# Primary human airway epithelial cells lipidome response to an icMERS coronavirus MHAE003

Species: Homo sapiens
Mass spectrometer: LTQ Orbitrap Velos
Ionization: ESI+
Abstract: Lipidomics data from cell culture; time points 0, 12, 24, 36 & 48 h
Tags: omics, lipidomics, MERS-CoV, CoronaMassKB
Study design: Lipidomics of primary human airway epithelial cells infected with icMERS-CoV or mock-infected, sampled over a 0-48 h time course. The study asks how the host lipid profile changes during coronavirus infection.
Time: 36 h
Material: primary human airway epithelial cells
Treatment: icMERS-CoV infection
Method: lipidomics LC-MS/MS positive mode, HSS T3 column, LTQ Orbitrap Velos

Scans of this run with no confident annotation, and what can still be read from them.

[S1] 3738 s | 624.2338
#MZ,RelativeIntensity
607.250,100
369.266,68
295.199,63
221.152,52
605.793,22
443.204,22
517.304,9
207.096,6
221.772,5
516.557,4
Reads as siloxane background ion. This scan alone may not settle the call.

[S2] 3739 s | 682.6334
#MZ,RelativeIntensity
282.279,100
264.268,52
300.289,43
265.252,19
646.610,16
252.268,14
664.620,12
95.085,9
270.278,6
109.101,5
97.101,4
A weak lead: Cer 42:1;O4, C42H83NO5, [M+H]+.
Peak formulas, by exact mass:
  95.085 = C7H11+
  97.101 = C7H13+
  109.101 = C8H13+
  252.268 = C17H34N+
  264.268 = C18H34N+
  265.252 = C18H33O+
  270.278 = C17H36NO+
  282.279 = C18H36NO+
  300.289 = C18H38NO2+
  646.610 = C42H80NO3+ (loss of 2 H2O)
  664.620 = C42H82NO4+ (loss of H2O)

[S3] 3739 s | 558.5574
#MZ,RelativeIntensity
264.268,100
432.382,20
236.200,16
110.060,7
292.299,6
Tentative formulas, best first: C38H72NO+ (score 0.80, explains 83%). Under C38H72NO+: peaks explained: 292.299 C20H38N+, 264.268 C18H34N+, 236.200 C15H26NO+, 110.060 C6H8NO+. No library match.

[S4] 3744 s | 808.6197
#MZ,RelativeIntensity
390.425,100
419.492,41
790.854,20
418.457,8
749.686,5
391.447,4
Ion formula probably C47H87NO7P+. This scan alone may not settle the call.

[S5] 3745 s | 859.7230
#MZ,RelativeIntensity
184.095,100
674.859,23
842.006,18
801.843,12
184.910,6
Ion formula probably C49H100N2O7P+. This scan alone may not settle the call.

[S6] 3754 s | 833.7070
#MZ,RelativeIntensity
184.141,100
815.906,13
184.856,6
Composition C47H98N2O7P+; not identified further. This scan alone may not settle the call. Some main peaks are unassigned, so the spectrum may be mixed.

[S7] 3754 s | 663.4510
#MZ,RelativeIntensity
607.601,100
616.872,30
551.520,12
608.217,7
Ion formula probably C42H64O4P+. This scan alone may not settle the call. Some main peaks are unassigned, so the spectrum may be mixed.

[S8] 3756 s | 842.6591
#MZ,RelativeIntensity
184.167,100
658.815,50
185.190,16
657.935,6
Ion formula probably C48H93NO8P+. Some main peaks are unassigned, so the spectrum may be mixed.

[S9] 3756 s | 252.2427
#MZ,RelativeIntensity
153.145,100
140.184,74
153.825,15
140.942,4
Composition C15H30N3+; not identified further. This scan alone may not settle the call. Some main peaks are unassigned, so the spectrum may be mixed.

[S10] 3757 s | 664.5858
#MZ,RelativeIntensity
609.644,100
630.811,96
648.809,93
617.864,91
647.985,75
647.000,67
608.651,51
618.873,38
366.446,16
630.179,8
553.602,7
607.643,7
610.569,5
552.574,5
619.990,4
Reads as inorganic or metal-containing ion.

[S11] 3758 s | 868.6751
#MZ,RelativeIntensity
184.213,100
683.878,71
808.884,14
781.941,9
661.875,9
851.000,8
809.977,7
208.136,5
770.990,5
Ion formula probably C50H95NO8P+. This scan alone may not settle the call.

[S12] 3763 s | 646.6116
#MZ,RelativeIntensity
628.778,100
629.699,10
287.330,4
Reads as inorganic or metal-containing ion.

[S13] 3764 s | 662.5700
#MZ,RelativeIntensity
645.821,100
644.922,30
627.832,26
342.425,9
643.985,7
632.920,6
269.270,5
Composition C41H76NO5+; not identified further. This scan alone may not settle the call.

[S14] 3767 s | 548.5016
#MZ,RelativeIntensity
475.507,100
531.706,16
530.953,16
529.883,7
Reads as inorganic or metal-containing ion.

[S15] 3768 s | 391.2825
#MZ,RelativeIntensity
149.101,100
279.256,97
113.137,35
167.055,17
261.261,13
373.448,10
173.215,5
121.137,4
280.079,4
Ion formula probably C24H39O4+. Some main peaks are unassigned, so the spectrum may be mixed.

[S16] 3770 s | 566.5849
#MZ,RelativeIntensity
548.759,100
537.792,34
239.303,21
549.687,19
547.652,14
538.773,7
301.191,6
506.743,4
Ion formula probably C37H76NO2+. This scan alone may not settle the call.

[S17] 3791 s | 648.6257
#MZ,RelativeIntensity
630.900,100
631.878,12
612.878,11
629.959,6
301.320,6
Composition C42H82NO3+; not identified further. This scan alone may not settle the call.

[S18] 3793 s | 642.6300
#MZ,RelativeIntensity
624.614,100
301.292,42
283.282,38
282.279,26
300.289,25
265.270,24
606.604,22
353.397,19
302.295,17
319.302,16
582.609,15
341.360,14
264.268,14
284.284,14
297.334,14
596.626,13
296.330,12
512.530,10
Precursor loses CH2O2 to 596.626, C2H4O2 to 582.609. No confident formula. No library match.

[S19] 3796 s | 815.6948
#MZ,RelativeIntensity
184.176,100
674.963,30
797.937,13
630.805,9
Ion formula probably C47H96N2O6P+. This scan alone may not settle the call. Some main peaks are unassigned, so the spectrum may be mixed.

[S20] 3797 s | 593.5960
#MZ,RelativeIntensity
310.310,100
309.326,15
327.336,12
[M+H]+ of C38H76N2O2; probably CCCCCCCCCCCCCCCCCC(=O)NCCNC(=O)CCCCCCCCCCCCCCCCC or a near isomer. Likely class: Fatty Acyls.
Ranked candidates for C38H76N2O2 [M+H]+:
  CCCCCCCCCCCCCCCCCC(=O)NCCNC(=O)CCCCCCCCCCCCCCCCC 0.75
  not listed 0.25
Peak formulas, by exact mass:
  309.326 = C20H41N2+
  310.310 = C20H40NO+
  327.336 = C20H43N2O+

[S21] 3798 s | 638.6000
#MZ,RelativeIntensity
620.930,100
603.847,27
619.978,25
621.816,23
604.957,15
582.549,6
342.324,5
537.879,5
Reads as inorganic or metal-containing ion.

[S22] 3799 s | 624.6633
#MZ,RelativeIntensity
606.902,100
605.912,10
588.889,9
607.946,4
Ion formula probably C41H86NO2+. This scan alone may not settle the call.

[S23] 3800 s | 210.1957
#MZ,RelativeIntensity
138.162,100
Composition C12H24N3+; not identified further. This scan alone may not settle the call. Some main peaks are unassigned, so the spectrum may be mixed.

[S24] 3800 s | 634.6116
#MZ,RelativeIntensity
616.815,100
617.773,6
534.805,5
Reads as inorganic or metal-containing ion.

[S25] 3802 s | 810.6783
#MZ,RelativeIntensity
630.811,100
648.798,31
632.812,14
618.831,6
Ion formula probably C48H92NO8+. Some main peaks are unassigned, so the spectrum may be mixed.
